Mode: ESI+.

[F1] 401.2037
> 56.9649[42]
> 61.0396[14]
> 70.0653[100] C4H8N+
> 74.0237[9] C2H4NO2+
> 79.0541[8] C6H7+
> 82.0832[4]
> 85.0283[6] C4H5O2+
> 86.0237[6] C3H4NO2+
> 86.0966[46] C5H12N+
> 91.0541[13] C7H7+
> 100.9911[7]
> 105.0699[5] C8H9+
> 107.0491[7] C7H7O+
> 107.8457[6]
> 115.0542[7] C9H7+
> 116.0706[12] C5H10NO2+
> 116.9660[5]
> 119.0016[11]
> 128.0341[6] C5H6NO3+
> 135.0914[5] C8H11N2+
> 137.0115[5]
> 138.1522[5]
> 144.9169[6]
> 159.8166[4]
> 163.0274[10] C8H5NO3+•
> 190.9343[7]
> 216.2673[5]
> 247.2315[5]
> 317.9764[4]
> 383.8873[5]
Likely formula C17H28N4O7 ([M+H]+, ion C17H29N4O7+). A better scan would help confirm this. Estimated probability 0.90. CE 80.

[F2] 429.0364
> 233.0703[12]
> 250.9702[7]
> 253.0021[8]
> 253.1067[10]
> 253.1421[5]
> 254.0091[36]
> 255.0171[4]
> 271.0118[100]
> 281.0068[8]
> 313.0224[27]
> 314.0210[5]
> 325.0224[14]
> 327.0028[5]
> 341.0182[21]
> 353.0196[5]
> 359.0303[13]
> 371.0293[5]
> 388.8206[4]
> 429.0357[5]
Ranked ion formulas (unconfirmed): C14H15N4O8P2+ 0.33. CE 20.

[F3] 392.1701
> 55.0542[13] C4H7+
> 56.9648[5]
> 61.0675[5]
> 69.0699[8] C5H9+
> 70.0651[6] C4H8N+
> 79.0542[5] C6H7+
> 83.0855[14] C6H11+
> 84.9597[5]
> 85.0283[17] C4H5O2+
> 107.0491[7] C7H7O+
> 120.0808[8] C8H10N+
> 122.0598[11] C7H8NO+
> 129.0703[5] C10H9+
> 133.0522[5]
> 134.0602[25] C8H8NO+
> 136.0755[8] C8H10NO+
> 145.0644[16] C10H9O+
> 146.0602[21] C9H8NO+
> 148.0759[53] C9H10NO+
> 157.0646[15] C11H9O+
> 157.1012[9] C12H13+
> 160.0757[18] C10H10NO+
> 171.0804[5] C12H11O+
> 172.0755[18] C11H10NO+
> 174.0910[9] C11H12NO+
> 185.0960[14] C13H13O+
> 188.1070[5] C12H14NO+
> 199.1119[11] C14H15O+
> 200.1067[18] C13H14NO+
> 201.1144[11] C13H15NO+•
> 214.1229[5] C14H16NO+
> 216.0652[7] C12H10NO3+
> 216.1017[14] C13H14NO2+
> 216.1384[100] C14H18NO+
> 234.0068[8]
> 252.0186[7]
Tentative composition C20H26NO7+. A better scan would help confirm this. Estimated probability 0.89. CE 60.

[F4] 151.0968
> 89.0600[100] C4H9O2+ loss of C2H6O2
> 95.0858[4]
> 100.0247[9]
> 105.0035[4]
> 105.0702[5]
> 123.0807[7]
> 127.9801[6]
> 128.0196[20]
> 141.0254[4]
[M+H]+ of C6H14O4, probably Triethylene glycol, OCCOCCOCCO. Class: Organooxygen compounds. Estimated probability 0.80. CE 20.
Ranked candidates for C6H14O4 [M+H]+: Triethylene glycol, OCCOCCOCCO 0.80 | not listed 0.20

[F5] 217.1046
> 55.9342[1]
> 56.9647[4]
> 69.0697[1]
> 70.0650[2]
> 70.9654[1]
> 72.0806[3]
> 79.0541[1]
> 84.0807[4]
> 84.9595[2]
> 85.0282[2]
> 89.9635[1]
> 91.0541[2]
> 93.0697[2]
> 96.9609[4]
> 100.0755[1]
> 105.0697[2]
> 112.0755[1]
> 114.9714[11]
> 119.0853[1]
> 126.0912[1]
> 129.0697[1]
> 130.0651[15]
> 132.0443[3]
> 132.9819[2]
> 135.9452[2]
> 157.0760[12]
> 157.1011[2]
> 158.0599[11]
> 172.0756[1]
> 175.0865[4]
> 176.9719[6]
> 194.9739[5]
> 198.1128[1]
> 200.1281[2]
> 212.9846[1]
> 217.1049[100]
Fragments with one fitting formula: 157.1011 C12H13+, 129.0697 C10H9+, 126.0912 C7H12NO+, 119.0853 C9H11+, 112.0755 C6H10NO+, 105.0697 C8H9+, 100.0755 C5H10NO+, 93.0697 C7H9+, 91.0541 C7H7+, 84.0807 C5H10N+, 79.0541 C6H7+, 72.0806 C4H10N+, 70.0650 C4H8N+. Commonly read as 91.0541 (benzyl or tropylium), 84.0807 (lysine or pipecolate immonium), though other structures fit. CE 30.

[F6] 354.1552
> 85.0286[11] C4H5O2+
> 131.0340[4] C5H7O4+
> 177.0544[6] C10H9O3+
> 178.0500[100] C9H8NO3+
> 178.0864[4] C10H12NO2+
> 179.0702[4] C10H11O3+
> 193.0498[21] C10H9O4+
> 308.8998[6]
> 354.1540[19] C17H24NO7+ precursor
Likely formula C17H23NO7 ([M+H]+, ion C17H24NO7+). Estimated probability 0.79. CE 25.

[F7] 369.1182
> 133.1012[5] C10H13+
> 147.1167[9] C11H15+
> 163.0275[5]
> 163.0401[4] C9H7O3+
> 163.0751[5] C10H11O2+
> 175.1116[4] C12H15O+
> 177.0548[100] C10H9O3+
> 189.0434[15]
> 192.0653[4]
> 193.0494[36] C10H9O4+
> 193.0854[22] C11H13O3+
> 193.0971[37]
> 193.1219[9] C12H17O2+
> 193.1329[5]
> 207.0541[18]
> 223.0870[4]
> 351.1601[6]
> 369.1194[22] C17H21O9+ precursor
Tentative composition C17H21O9+. Estimated probability 0.57. CE 25.

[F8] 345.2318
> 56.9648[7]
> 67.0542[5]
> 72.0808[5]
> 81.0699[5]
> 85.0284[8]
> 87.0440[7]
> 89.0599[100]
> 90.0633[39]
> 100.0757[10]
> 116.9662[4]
Tentatively heptaethylene glycol, OCCOCCOCCOCCOCCOCCOCCO (C14H30O8, [M+NH4]+). The selected precursor is its M+1 isotope peak. Estimated probability 0.53. CE 60.

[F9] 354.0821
> 85.0284[7] C4H5O2+
> 132.0890[6]
> 178.0500[100] C9H8NO3+
> 178.0865[5] C10H12NO2+
> 308.9010[4]
> 354.0827[8] C15H16NO9+ precursor
Likely formula C15H15NO9 ([M+H]+, ion C15H16NO9+). Class: Organooxygen compounds. Estimated probability 0.82. CE 25.

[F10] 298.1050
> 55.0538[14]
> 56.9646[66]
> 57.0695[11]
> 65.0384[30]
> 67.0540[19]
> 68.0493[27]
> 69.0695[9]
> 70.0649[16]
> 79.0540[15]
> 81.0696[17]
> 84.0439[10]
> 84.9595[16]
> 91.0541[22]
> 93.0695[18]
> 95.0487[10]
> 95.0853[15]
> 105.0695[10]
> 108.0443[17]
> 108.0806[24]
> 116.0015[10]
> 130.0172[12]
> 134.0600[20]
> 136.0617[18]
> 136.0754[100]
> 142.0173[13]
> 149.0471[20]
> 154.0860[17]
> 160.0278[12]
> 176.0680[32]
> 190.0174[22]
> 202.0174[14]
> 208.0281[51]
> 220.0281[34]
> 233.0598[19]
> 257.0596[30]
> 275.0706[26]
Fragments with one fitting formula: 136.0617 C5H6N5+, 134.0600 C8H8NO+, 108.0806 C7H10N+, 108.0443 C6H6NO+, 95.0853 C7H11+, 91.0541 C7H7+, 81.0696 C6H9+, 79.0540 C6H7+, 70.0649 C4H8N+, 69.0695 C5H9+, 68.0493 C4H6N+, 67.0540 C5H7+, 65.0384 C5H5+, 57.0695 C4H9+. Commonly read as 136.0617 (protonated adenine), 91.0541 (benzyl or tropylium), 70.0649 (proline immonium), though other structures fit. CE 50.

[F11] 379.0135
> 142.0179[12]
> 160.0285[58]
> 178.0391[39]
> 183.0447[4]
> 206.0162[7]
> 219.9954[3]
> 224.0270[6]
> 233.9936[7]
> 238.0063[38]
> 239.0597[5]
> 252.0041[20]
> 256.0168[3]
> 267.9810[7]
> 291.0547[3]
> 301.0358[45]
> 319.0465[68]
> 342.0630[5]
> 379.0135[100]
Likely metal adduct ion. Estimated probability 0.52. CE 25.

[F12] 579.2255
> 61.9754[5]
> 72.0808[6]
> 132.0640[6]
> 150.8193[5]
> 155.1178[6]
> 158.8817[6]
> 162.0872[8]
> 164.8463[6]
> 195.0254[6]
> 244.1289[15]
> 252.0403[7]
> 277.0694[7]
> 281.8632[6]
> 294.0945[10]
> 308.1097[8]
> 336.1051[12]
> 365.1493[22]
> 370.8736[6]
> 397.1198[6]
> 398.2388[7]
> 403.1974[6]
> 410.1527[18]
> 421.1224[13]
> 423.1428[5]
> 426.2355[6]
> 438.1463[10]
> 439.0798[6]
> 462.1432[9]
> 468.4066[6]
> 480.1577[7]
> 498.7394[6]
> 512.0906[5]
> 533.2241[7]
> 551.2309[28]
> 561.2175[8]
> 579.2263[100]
Precursor loses CO to 551.2309. Fragments with one fitting formula: 155.1178 C8H15N2O+, 72.0808 C4H10N+. CE 20.

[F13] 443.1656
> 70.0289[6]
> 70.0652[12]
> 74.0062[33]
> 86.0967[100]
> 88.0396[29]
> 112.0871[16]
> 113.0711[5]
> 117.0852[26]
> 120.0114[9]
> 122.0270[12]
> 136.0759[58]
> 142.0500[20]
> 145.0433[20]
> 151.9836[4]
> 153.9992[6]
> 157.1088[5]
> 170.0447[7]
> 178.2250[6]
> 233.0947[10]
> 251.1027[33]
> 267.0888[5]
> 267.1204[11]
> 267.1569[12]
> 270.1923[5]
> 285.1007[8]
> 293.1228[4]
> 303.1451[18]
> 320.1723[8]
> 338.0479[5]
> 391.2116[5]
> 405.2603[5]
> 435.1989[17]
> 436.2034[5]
Fragments with one fitting formula: 157.1088 C6H13N4O+, 142.0500 C6H8NO3+, 136.0759 C8H10NO+, 112.0871 C5H10N3+, 88.0396 C3H6NO2+, 86.0967 C5H12N+, 70.0652 C4H8N+, 70.0289 C3H4NO+. Commonly read as 136.0759 (tyrosine immonium), 86.0967 (leucine or isoleucine immonium), though other structures fit. CE 25.

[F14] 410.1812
> 55.0544[26] C4H7+
> 56.9648[15]
> 69.0698[9] C5H9+
> 71.0127[12] C3H3O2+
> 73.0284[10] C3H5O2+
> 83.0855[13] C6H11+
> 85.0283[17] C4H5O2+
> 86.0964[15] C5H12N+
> 91.0542[16] C7H7+
> 95.0490[12] C6H7O+
> 103.0542[8] C8H7+
> 106.0649[10] C7H8N+
> 107.0491[12] C7H7O+
> 115.0541[12] C9H7+
> 122.0601[21] C7H8NO+
> 129.0702[18] C10H9+
> 131.0487[9] C9H7O+
> 133.0524[34] C8H7NO+•
> 134.0602[36] C8H8NO+
> 136.0756[16] C8H10NO+
> 146.0601[49] C9H8NO+
> 148.0758[93] C9H10NO+
> 157.0652[20] C11H9O+
> 157.1010[12] C12H13+
> 159.0679[16] C10H9NO+•
> 160.0758[48] C10H10NO+
> 172.0758[100] C11H10NO+
> 173.0837[21] C11H11NO+•
> 174.0910[15] C11H12NO+
> 185.0960[14] C13H13O+
> 186.0913[18] C12H12NO+
> 188.1069[9] C12H14NO+
> 200.1071[72] C13H14NO+
> 201.1149[28] C13H15NO+•
> 214.1227[11] C14H16NO+
> 216.1382[42] C14H18NO+
Likely formula C20H27NO8 ([M+H]+, ion C20H28NO8+). Estimated probability 0.71. CE 80.

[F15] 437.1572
> 215.1182[5] C13H15N2O+
> 261.0760[18] C14H13O5+
> 261.1239[100] C14H17N2O3+
Likely formula C20H24N2O9 ([M+H]+, ion C20H25N2O9+). Class: Organooxygen compounds. A better scan would help confirm this. Estimated probability 0.92. CE 25.
Ranked candidates for C20H24N2O9 [M+H]+: O=C(O)C1OC(OC2CC3C(=O)NC(Cc4ccccc4)C(=O)N3C2)C(O)C(O)C1O (in silico) 0.17 | not listed 0.83

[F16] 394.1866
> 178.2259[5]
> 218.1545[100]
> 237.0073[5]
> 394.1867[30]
Ranked ion formulas (unconfirmed): C20H28NO7+ 0.43. Precursor loses C6H8O6 to 218.1545. CE 25.

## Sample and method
Species named by the depositors: Homo sapiens
Project: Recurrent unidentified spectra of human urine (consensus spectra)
